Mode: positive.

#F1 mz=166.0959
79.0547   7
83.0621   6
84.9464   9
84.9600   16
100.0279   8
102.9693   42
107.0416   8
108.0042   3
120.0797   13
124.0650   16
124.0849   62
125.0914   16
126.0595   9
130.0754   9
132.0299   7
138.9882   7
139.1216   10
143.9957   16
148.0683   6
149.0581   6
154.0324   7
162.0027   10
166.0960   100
Tentative composition C8H12N3O+. A better scan would help confirm this. It comes off at 5.2 min.

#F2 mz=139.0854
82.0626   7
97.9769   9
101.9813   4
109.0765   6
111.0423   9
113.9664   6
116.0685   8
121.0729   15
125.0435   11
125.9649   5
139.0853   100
Composition C7H11N2O+; not identified further. A better scan would help confirm this. It comes off at 4.0 min.

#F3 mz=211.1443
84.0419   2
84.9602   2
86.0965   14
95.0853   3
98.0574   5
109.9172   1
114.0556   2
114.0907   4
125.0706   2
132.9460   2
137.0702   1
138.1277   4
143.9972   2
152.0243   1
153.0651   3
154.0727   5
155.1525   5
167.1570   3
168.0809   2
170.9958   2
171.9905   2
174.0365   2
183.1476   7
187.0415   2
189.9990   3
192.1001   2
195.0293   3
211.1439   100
Tentatively Cyclo(proline-leucine), CC(C)CC1NC(=O)C2CCCN2C1=O or a related isomer (C11H18N2O2, [M+H]+). Likely class: Carboxylic acids and derivatives. (p = 0.58). It comes off at 4.2 min.
Annotated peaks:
  211.1439 C11H19N2O2+ (precursor)
  183.1476 C10H19N2O+ (CO lost)
  155.1525 C9H19N2+ (C2O2 lost)
  153.0651 C7H9N2O2+ (C4H10 lost)
  138.1277 C9H16N+ (C2H3NO2 lost)
  137.0702 C7H9N2O+ (C4H10O lost)
  125.0706 C6H9N2O+ (C5H10O lost)
  114.0907 C6H12NO+ (C5H7NO lost)
  114.0556 C5H8NO2+ (C6H11N lost)
  95.0853 C7H11+ (C4H8N2O2 lost)
  86.0965 C5H12N+ (C6H7NO2 lost)
Chance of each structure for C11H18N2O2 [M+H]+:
  Cyclo(proline-leucine), CC(C)CC1NC(=O)C2CCCN2C1=O (0.58)
  CCCCC1NC(=O)C2CCCN2C1=O (0.03)
  none of these (0.39)

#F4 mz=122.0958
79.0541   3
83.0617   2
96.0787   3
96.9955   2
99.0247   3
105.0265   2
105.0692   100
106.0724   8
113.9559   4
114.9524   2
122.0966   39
Composition C8H12N+; not identified further. Likely class: Benzene and substituted derivatives. A better scan would help confirm this. (p = 0.98). It comes off at 4.8 min.
Annotated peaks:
  122.0966 C8H12N+ (precursor)
  105.0692 C8H9+ (NH3 lost)

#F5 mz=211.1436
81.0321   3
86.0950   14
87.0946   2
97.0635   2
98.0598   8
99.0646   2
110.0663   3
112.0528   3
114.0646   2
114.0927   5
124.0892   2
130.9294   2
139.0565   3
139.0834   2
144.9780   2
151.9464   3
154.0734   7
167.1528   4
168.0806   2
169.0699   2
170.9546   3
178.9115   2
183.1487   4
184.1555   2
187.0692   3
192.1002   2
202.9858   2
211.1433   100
C11H19N2O2+; most likely C11H18N2O2 as [M+H]+. No structure assigned. Likely class: Carboxylic acids and derivatives. (p = 0.86). It comes off at 4.7 min.
Annotated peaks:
  211.1433 C11H19N2O2+ (precursor)
  183.1487 C10H19N2O+ (CO lost)
  167.1528 C10H19N2+ (CO2 lost)
  98.0598 C5H8NO+ (C6H11NO lost)
  97.0635 C6H9O+ (C5H10N2O lost)
  86.0950 C5H12N+ (C6H7NO2 lost)
  81.0321 C5H5O+ (C6H14N2O lost)
Chance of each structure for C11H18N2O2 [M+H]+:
  Cyclo(proline-leucine), CC(C)CC1NC(=O)C2CCCN2C1=O (0.11)
  CCCCC1NC(=O)C2CCCN2C1=O (0.04)
  none of these (0.85)

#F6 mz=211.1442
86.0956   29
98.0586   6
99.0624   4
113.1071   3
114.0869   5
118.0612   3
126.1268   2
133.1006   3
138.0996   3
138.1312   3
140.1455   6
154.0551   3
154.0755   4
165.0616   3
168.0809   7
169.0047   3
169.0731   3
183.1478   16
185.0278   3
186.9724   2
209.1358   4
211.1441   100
C11H19N2O2+; most likely C11H18N2O2 as [M+H]+. No structure assigned. Likely class: Carboxylic acids and derivatives. (p = 0.87). It comes off at 5.3 min.
Annotated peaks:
  211.1441 C11H19N2O2+ (precursor)
  183.1478 C10H19N2O+ (CO lost)
  133.1006 C10H13+ (CH6N2O2 lost)
  126.1268 C8H16N+ (C3H3NO2 lost)
  113.1071 C6H13N2+ (C5H6O2 lost)
  98.0586 C5H8NO+ (C6H11NO lost)
  86.0956 C5H12N+ (C6H7NO2 lost)
Chance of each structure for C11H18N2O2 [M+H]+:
  Cyclo(proline-leucine), CC(C)CC1NC(=O)C2CCCN2C1=O (0.29)
  CCCCC1NC(=O)C2CCCN2C1=O (0.05)
  none of these (0.66)

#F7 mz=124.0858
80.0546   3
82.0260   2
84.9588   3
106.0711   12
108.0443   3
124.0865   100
Tentative composition C6H10N3+. A better scan would help confirm this. It comes off at 5.1 min.

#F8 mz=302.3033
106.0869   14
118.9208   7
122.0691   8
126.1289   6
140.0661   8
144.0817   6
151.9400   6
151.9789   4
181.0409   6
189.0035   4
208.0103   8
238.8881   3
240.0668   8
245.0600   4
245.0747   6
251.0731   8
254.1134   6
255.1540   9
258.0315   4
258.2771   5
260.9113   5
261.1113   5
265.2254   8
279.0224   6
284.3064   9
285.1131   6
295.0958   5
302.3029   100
Tentative composition C18H40NO2+. A better scan would help confirm this. It comes off at 4.0 min.

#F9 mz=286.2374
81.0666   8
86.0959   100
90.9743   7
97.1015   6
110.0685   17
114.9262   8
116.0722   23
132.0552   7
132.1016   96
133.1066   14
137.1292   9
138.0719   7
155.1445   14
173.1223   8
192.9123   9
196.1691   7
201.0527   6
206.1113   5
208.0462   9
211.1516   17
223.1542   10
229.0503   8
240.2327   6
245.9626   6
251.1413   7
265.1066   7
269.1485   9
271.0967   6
Tentatively Leu-C10:0, CCCCCCCCCC(=O)NC(CC(C)C)C(=O)O or a related isomer (C16H31NO3, [M+H]+). Likely class: Carboxylic acids and derivatives. (p = 0.58). It comes off at 4.5 min.
Annotated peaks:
  240.2327 C15H30NO+ (CH2O2 lost)
  196.1691 C12H22NO+ (C4H10O2 lost)
  132.1016 C6H14NO2+ (C10H18O lost)
  97.1015 C7H13+ (C9H19NO3 lost)
  86.0959 C5H12N+
Chance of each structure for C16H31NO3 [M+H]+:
  Leu-C10:0, CCCCCCCCCC(=O)NC(CC(C)C)C(=O)O (0.33)
  2-(decanoylamino)hexanoic acid, CCCCCCCCCC(=O)NC(CCCC)C(=O)O (0.11)
  2-(decanoylamino)-3-methylpentanoic acid, CCCCCCCCCC(=O)NC(C(=O)O)C(C)CC (in silico) (0.05)
  none of these (0.51)

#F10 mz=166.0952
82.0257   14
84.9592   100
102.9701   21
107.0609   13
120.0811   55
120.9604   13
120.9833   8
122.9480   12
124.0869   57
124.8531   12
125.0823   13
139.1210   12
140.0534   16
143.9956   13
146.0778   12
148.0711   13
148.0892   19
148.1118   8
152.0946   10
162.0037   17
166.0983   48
Not annotated. It comes off at 4.1 min.

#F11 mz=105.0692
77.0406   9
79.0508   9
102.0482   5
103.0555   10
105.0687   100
Composition C8H9+; not identified further. It comes off at 5.4 min.

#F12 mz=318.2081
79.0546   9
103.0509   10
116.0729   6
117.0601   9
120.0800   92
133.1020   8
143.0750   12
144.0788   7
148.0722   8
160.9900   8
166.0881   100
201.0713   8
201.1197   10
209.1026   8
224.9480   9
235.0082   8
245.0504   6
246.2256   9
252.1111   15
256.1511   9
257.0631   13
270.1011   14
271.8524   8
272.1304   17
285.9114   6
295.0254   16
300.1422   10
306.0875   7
Composition C19H28NO3+; not identified further. Some main peaks are unassigned, so the spectrum may be mixed. It comes off at 4.2 min.

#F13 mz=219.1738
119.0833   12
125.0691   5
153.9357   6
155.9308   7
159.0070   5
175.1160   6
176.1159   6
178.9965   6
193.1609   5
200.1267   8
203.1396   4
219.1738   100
Tentative composition C15H23O+. A better scan would help confirm this. It comes off at 5.0 min.

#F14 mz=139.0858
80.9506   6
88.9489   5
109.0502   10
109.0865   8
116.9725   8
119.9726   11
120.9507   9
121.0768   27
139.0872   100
Composition C7H11N2O+; not identified further. A better scan would help confirm this. It comes off at 5.2 min.

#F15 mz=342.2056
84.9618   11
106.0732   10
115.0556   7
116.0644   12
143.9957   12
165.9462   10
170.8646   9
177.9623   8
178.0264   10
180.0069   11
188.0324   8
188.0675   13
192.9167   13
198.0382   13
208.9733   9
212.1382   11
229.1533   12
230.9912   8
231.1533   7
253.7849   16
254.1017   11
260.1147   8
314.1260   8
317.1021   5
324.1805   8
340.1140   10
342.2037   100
Composition C19H29NNaO3+; not identified further. Another ion of the same compound would help confirm this. It comes off at 4.6 min.

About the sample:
Source given for the study: Escherichia coli
Mass spectrometer: maXis 4G
Preparation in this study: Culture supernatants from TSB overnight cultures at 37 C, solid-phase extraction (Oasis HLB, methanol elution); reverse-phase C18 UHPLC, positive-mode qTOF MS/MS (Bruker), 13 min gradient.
Run details: medium: tryptic soy broth; extract: solid-phase extraction, methanol eluate; material: culture supernatant
Title: AMG Bloom Attack
